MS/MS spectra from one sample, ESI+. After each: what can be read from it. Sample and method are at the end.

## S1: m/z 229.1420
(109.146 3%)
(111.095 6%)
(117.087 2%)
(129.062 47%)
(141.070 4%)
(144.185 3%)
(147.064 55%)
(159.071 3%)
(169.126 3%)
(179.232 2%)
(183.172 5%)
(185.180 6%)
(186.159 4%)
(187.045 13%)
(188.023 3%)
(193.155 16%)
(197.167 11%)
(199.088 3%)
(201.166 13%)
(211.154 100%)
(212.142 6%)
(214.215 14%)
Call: Ion formula probably C12H21O4+. This scan alone may not settle the call. Much of the strong signal is not assigned to this ion. Observed at 11.0 min.

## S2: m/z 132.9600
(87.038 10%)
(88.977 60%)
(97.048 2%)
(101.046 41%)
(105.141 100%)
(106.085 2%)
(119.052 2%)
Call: Likely inorganic or metal-containing ion. This scan alone may not settle the call. Observed at 11.0 min.

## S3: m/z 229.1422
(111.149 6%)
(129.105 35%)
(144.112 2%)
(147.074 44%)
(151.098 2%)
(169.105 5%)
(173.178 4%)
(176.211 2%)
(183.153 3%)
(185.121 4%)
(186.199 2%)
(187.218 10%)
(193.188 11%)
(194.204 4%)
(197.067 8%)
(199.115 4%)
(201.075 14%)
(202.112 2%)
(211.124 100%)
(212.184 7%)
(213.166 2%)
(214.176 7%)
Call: Ion formula probably C12H21O4+. This scan alone may not settle the call. Much of the strong signal is not assigned to this ion. Observed at 11.0 min.

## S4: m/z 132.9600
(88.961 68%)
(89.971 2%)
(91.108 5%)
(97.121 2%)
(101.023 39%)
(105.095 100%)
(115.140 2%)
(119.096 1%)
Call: Likely inorganic or metal-containing ion. This scan alone may not settle the call. Observed at 11.0 min.

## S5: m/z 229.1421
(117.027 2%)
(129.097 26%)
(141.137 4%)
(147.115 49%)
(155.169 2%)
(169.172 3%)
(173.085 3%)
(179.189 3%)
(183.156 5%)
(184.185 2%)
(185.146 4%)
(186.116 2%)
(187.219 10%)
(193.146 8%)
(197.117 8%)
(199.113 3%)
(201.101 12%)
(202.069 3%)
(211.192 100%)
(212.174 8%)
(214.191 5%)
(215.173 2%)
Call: Ion formula probably C12H21O4+. This scan alone may not settle the call. Much of the strong signal is not assigned to this ion. Observed at 11.0 min.

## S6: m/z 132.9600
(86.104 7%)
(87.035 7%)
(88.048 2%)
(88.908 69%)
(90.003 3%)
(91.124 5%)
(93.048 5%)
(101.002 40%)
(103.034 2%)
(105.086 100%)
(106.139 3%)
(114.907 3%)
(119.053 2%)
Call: Likely inorganic or metal-containing ion. This scan alone may not settle the call. Observed at 11.0 min.

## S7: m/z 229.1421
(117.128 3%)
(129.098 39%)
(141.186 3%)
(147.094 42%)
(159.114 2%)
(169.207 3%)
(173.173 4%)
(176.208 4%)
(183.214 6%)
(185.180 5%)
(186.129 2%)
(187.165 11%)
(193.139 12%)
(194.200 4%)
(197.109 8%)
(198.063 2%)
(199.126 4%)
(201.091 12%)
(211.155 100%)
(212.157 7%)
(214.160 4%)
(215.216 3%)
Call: Ion formula probably C12H21O4+. This scan alone may not settle the call. Much of the strong signal is not assigned to this ion. Observed at 11.0 min.

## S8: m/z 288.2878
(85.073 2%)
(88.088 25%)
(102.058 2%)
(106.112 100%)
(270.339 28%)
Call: Ion formula probably C17H38NO2+. This scan alone may not settle the call. Much of the strong signal is not assigned to this ion. Observed at 11.0 min.

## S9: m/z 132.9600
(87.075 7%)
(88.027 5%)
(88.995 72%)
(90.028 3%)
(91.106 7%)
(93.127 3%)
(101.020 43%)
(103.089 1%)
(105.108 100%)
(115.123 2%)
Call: Likely inorganic or metal-containing ion. This scan alone may not settle the call. Observed at 11.0 min.

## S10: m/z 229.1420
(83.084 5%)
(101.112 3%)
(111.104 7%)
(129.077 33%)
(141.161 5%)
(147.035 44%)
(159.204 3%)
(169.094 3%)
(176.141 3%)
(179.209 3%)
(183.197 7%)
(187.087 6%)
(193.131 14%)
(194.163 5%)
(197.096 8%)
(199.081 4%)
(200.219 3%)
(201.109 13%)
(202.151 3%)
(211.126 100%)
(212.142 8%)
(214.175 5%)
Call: Ion formula probably C12H21O4+. This scan alone may not settle the call. Much of the strong signal is not assigned to this ion. Observed at 11.0 min.

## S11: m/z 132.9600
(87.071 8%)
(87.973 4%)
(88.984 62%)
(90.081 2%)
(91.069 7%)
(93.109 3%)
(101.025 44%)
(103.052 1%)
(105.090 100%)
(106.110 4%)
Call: Likely inorganic or metal-containing ion. This scan alone may not settle the call. Observed at 11.0 min.

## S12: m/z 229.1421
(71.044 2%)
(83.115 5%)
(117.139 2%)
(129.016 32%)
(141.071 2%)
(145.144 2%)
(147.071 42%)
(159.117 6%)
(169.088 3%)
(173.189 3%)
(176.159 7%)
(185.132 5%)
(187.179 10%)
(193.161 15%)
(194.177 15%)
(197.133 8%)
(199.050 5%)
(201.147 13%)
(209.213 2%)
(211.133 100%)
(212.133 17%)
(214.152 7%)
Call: Ion formula probably C12H21O4+. This scan alone may not settle the call. Much of the strong signal is not assigned to this ion. Observed at 11.0 min.

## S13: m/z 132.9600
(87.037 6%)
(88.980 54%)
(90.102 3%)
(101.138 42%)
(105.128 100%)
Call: Likely inorganic or metal-containing ion. This scan alone may not settle the call. Observed at 11.0 min.

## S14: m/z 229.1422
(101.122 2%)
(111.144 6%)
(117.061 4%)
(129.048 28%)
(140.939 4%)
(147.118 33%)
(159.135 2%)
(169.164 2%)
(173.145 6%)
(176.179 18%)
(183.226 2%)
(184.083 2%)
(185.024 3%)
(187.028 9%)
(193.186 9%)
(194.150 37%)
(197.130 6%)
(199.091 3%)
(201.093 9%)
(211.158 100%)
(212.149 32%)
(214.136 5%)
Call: Ion formula probably C12H21O4+. This scan alone may not settle the call. Much of the strong signal is not assigned to this ion. Observed at 11.0 min.

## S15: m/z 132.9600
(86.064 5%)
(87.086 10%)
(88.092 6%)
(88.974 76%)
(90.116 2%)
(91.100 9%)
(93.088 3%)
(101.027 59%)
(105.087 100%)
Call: Likely inorganic or metal-containing ion. This scan alone may not settle the call. Observed at 11.1 min.

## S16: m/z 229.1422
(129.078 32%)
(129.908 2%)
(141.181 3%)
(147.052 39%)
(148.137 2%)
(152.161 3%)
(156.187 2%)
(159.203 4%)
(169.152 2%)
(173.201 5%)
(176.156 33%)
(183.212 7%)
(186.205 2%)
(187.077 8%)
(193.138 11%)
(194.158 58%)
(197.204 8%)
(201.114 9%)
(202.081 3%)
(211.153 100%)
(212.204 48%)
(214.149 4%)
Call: Ion formula probably C12H21O4+. This scan alone may not settle the call. Much of the strong signal is not assigned to this ion. Observed at 11.1 min.

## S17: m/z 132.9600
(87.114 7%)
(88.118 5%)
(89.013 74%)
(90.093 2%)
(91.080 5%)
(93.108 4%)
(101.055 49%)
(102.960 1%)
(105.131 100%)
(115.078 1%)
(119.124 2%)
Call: Likely inorganic or metal-containing ion. This scan alone may not settle the call. Observed at 11.1 min.

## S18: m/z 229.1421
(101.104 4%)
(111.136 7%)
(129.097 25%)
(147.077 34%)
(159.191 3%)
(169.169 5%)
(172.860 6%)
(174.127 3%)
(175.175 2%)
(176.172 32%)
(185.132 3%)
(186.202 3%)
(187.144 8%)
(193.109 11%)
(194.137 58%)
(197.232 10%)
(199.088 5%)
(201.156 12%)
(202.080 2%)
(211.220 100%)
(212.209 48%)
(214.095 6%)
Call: Ion formula probably C12H21O4+. This scan alone may not settle the call. Much of the strong signal is not assigned to this ion. Observed at 11.1 min.

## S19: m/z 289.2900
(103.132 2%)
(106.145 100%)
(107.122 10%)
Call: Ion formula probably C17H38NO2+. The selected precursor is its M+1 isotope peak. Observed at 11.1 min.

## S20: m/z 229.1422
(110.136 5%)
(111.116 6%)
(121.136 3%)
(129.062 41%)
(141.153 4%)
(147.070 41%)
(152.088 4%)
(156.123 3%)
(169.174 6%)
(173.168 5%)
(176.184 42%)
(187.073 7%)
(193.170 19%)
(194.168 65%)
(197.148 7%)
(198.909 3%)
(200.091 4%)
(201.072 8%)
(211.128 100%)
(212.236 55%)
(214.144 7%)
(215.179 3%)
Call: Ion formula probably C12H21O4+. This scan alone may not settle the call. Much of the strong signal is not assigned to this ion. Observed at 11.1 min.

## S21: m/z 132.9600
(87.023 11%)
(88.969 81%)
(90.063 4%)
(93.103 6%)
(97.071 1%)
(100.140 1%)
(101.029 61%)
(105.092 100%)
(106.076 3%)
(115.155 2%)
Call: Likely inorganic or metal-containing ion. This scan alone may not settle the call. Observed at 11.1 min.

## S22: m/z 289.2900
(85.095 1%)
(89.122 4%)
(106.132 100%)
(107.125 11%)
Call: Ion formula probably C17H38NO2+. The selected precursor is its M+1 isotope peak. Observed at 11.1 min.

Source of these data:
Sample origin: Homo sapiens
MS platform: LTQ Orbitrap Velos (Thermo Scientific)
This injection: material: maternal plasma
Project: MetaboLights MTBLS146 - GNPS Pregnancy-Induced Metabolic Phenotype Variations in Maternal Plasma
